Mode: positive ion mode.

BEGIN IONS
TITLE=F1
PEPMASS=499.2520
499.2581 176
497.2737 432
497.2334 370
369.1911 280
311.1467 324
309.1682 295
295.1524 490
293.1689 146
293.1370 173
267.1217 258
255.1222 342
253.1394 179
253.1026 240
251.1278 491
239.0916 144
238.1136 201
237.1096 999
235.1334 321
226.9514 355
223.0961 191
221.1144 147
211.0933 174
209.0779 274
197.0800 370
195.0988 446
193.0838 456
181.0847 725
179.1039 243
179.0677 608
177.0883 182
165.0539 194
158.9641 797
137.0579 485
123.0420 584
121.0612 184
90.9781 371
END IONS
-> Ion formula probably C23H40NaO10+. A better scan would help confirm this. Eluted at 11.5 min.
Peak assignments: m/z 137.0579 C6H10NaO2+; m/z 177.0883 C9H14NaO2+; m/z 179.0677 C8H12NaO3+; m/z 179.1039 C9H16NaO2+; m/z 181.0847 C8H14NaO3+; m/z 193.0838 C9H14NaO3+; m/z 195.0988 C9H16NaO3+; m/z 197.0800 C8H14NaO4+; m/z 209.0779 C9H14NaO4+; m/z 221.1144 C11H18NaO3+; m/z 223.0961 C12H15O4+; m/z 235.1334 C14H19O3+; m/z 239.0916 C12H15O5+; m/z 251.1278 C14H19O4+; m/z 253.1026 C20H13+; m/z 267.1217 C12H20NaO5+; m/z 293.1370 C14H22NaO5+; m/z 295.1524 C14H24NaO5+; m/z 309.1682 C15H26NaO5+ (C8H14O5 lost); m/z 311.1467 C14H24NaO6+ (C9H16O4 lost); m/z 499.2581 precursor

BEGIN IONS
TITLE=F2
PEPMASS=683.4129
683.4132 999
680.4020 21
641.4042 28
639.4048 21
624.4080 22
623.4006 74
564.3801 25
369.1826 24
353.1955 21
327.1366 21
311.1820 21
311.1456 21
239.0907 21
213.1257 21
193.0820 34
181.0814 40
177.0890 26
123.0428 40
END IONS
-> Ion formula probably C38H60NaO9+. Eluted at 6.4 min.
Peak assignments: m/z 177.0890 C9H14NaO2+; m/z 213.1257 C13H18NaO+; m/z 311.1456 C23H19O+; m/z 311.1820 C24H23+; m/z 641.4042 C36H58NaO8+ (C2H2O lost); m/z 683.4132 precursor

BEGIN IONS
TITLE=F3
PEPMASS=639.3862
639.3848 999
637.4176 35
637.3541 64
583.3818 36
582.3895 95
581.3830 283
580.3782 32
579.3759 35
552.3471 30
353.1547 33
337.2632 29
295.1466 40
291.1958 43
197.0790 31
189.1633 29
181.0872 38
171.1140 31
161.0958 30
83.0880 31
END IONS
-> Ion formula probably C36H56NaO8+. Eluted at 6.1 min.
Peak assignments: m/z 161.0958 C11H13O+; m/z 181.0872 C10H13O3+; m/z 189.1633 C14H21+; m/z 197.0790 C8H14NaO4+; m/z 291.1958 C18H27O3+; m/z 552.3471 C34H48O6+•; m/z 582.3895 C34H55NaO6+•; m/z 639.3848 precursor
Ranked candidates for C36H56O8 [M+Na]+: COC(=O)C12CCC(C)C(C)(O)C1(C)C1=CC(OC(C)=O)C3C4(C)CC(OC(C)=O)C(O)C(C)(C)C4CCC3(C)C1(C)CC2 0.10; Pouogenin B, CC(=O)OC(C=C(C)C(CC1C(C)=CCC(=O)C1(C)C)OC(C)=O)CC=C(C)CCC1C(C)(OC(C)=O)CCC(O)C1(C)C 0.05; something else 0.85

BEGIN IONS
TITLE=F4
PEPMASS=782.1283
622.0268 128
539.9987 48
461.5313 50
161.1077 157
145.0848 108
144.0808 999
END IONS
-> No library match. No formula scored well. Fragments with one fitting formula: 161.1077 C10H13N2+, 144.0808 C10H10N+. Eluted at 1.5 min.

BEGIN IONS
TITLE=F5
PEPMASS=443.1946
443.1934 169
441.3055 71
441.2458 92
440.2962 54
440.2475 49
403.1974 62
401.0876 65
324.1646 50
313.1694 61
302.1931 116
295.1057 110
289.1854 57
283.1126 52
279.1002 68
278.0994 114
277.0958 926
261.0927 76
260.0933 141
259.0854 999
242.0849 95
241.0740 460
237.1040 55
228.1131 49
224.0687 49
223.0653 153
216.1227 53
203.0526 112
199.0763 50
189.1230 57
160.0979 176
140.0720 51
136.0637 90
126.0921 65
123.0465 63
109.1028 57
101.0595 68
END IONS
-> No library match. No formula scored well. Fragments with one fitting formula: 160.0979 C7H14NO3+, 126.0921 C7H12NO+. Eluted at 4.0 min.

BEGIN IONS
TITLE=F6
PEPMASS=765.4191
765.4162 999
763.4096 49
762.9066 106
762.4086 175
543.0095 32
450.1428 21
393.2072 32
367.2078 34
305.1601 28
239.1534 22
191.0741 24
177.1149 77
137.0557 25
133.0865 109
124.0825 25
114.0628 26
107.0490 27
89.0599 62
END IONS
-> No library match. No formula scored well. Fragments with one fitting formula: 133.0865 C6H13O3+, 89.0599 C4H9O2+. Often a marker: 133.0865 (polyethylene glycol unit), 89.0599 (polyethylene glycol unit); isomers are possible. Eluted at 4.1 min.

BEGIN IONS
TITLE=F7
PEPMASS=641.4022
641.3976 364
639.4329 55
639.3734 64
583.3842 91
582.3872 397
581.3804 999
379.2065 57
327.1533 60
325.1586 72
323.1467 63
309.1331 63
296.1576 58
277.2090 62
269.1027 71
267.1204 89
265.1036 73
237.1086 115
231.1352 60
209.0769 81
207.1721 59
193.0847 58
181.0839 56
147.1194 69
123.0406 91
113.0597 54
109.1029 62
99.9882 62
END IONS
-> Ion formula probably C36H58NaO8+. Eluted at 6.0 min.
Peak assignments: m/z 113.0597 C6H9O2+; m/z 181.0839 C8H14NaO3+; m/z 193.0847 C9H14NaO3+; m/z 207.1721 C12H24NaO+; m/z 231.1352 C13H20NaO2+; m/z 267.1204 C12H20NaO5+; m/z 269.1027 C13H17O6+; m/z 323.1467 C15H24NaO6+; m/z 581.3804 C34H54NaO6+ (C2H4O2 lost); m/z 641.3976 precursor

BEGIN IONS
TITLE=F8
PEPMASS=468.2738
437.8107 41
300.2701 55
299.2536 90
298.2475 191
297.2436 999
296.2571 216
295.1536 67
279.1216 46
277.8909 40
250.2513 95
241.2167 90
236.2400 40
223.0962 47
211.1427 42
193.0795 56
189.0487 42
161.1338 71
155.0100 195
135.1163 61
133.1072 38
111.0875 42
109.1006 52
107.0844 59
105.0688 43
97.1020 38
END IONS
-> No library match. No formula scored well. Fragments with one fitting formula: 161.1338 C12H17+, 135.1163 C10H15+. Eluted at 6.2 min.

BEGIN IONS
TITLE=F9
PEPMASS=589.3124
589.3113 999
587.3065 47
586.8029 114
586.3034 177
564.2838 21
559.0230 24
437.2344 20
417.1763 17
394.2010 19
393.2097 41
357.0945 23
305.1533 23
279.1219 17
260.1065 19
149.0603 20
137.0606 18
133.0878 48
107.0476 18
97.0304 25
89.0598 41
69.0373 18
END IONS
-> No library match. No formula scored well. Fragments with one fitting formula: 137.0606 C8H9O2+, 89.0598 C4H9O2+. Often a marker: 89.0598 (polyethylene glycol unit); isomers are possible. Eluted at 3.8 min.

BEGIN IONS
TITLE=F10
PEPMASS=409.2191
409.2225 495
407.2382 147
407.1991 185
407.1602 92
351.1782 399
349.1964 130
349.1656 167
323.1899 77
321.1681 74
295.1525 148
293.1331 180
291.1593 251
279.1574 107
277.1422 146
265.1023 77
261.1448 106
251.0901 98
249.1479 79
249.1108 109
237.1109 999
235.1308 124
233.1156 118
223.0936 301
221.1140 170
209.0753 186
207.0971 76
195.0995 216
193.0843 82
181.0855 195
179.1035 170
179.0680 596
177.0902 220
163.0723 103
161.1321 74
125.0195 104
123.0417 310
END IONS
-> Ion formula probably C20H34NaO7+. A better scan would help confirm this. Eluted at 9.7 min.
Peak assignments: m/z 161.1321 C12H17+; m/z 179.0680 C8H12NaO3+; m/z 181.0855 C10H13O3+; m/z 193.0843 C9H14NaO3+; m/z 195.0995 C9H16NaO3+; m/z 223.0936 C10H16NaO4+ (C10H18O3 lost); m/z 233.1156 C12H18NaO3+ (C8H16O4 lost); m/z 235.1308 C12H20NaO3+ (C8H14O4 lost); m/z 249.1108 C12H18NaO4+ (C8H16O3 lost); m/z 251.0901 C11H16NaO5+ (C9H18O2 lost); m/z 277.1422 C14H22NaO4+ (C6H12O3 lost); m/z 279.1574 C14H24NaO4+ (C6H10O3 lost); m/z 291.1593 C17H23O4+ (C3H11NaO3 lost); m/z 295.1525 C14H24NaO5+ (C6H10O2 lost); m/z 321.1681 C16H26NaO5+ (C4H8O2 lost); m/z 351.1782 C17H28NaO6+ (C3H6O lost); m/z 409.2225 precursor

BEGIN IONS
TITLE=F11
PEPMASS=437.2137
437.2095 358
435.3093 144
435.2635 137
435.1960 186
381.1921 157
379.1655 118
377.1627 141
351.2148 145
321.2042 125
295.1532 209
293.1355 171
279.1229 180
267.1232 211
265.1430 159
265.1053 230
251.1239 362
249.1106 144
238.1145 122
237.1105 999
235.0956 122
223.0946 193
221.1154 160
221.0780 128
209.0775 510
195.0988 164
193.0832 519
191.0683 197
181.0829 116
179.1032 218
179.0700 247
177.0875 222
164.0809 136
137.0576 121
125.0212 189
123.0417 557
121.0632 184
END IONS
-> Ion C21H34NaO8+, likely [M+Na]+ of C21H34O8; structure open. Eluted at 12.0 min.
Peak assignments: m/z 121.0632 C6H10NaO+; m/z 125.0212 C4H6NaO3+; m/z 137.0576 C6H10NaO2+; m/z 179.0700 C10H11O3+; m/z 191.0683 C9H12NaO3+; m/z 193.0832 C9H14NaO3+; m/z 195.0988 C9H16NaO3+; m/z 221.0780 C10H14NaO4+; m/z 221.1154 C11H18NaO3+; m/z 223.0946 C10H16NaO4+; m/z 235.0956 C11H16NaO4+; m/z 249.1106 C12H18NaO4+ (C9H16O4 lost); m/z 265.1053 C12H18NaO5+ (C9H16O3 lost); m/z 267.1232 C14H19O5+ (C7H15NaO3 lost); m/z 279.1229 C15H19O5+ (C6H15NaO3 lost); m/z 293.1355 C14H22NaO5+ (C7H12O3 lost); m/z 321.2042 C17H30NaO4+ (C4H4O4 lost); m/z 351.2148 C18H32NaO5+ (C3H2O3 lost); m/z 381.1921 C20H29O7+ (CH5NaO lost)

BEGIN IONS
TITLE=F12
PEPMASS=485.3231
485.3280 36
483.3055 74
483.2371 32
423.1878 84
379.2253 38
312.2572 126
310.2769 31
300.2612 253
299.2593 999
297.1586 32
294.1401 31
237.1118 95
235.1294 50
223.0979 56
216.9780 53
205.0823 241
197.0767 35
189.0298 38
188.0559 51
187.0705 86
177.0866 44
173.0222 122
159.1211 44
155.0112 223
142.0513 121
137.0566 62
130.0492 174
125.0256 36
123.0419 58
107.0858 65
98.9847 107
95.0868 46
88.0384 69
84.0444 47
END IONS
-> Ion C25H45N2O7+, likely [M+H]+ of C25H44N2O7; structure open. A better scan would help confirm this. Eluted at 6.1 min.
Peak assignments: m/z 84.0444 C4H6NO+; m/z 107.0858 C8H11+; m/z 137.0566 C3H9N2O4+; m/z 177.0866 C6H13N2O4+; m/z 188.0559 C7H10NO5+; m/z 205.0823 C7H13N2O5+; m/z 223.0979 C12H15O4+; m/z 235.1294 C9H19N2O5+; m/z 299.2593 C18H35O3+ (C7H10N2O4 lost); m/z 485.3280 precursor

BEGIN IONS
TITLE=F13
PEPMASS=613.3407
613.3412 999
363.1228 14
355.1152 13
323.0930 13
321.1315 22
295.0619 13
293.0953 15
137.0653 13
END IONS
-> Ion formula probably C26H54NaO14+. This ion alone may not settle the call. Eluted at 3.5 min.

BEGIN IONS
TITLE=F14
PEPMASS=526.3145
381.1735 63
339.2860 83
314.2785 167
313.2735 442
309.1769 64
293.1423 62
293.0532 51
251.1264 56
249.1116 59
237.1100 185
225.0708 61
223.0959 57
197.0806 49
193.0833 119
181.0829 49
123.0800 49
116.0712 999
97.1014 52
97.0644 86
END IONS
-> A weak lead: LPS 18:0, C24H48NO9P, [M+H]+. Eluted at 6.5 min.
Peak assignments: m/z 97.0644 C6H9O+; m/z 97.1014 C7H13+; m/z 116.0712 C5H10NO2+; m/z 123.0800 C8H11O+; m/z 197.0806 C10H13O4+; m/z 223.0959 C12H15O4+; m/z 249.1116 C14H17O4+; m/z 313.2735 C19H37O3+

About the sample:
Species: Rhinoceros unicornis
Mass spectrometer: maXis
Study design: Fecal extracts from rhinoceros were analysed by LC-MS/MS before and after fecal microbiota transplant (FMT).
Sample: method: maXis C18 UHPLC positive; extract: methanol; material: feces
Project: SD Zoo - Rhino FMT - Maxis
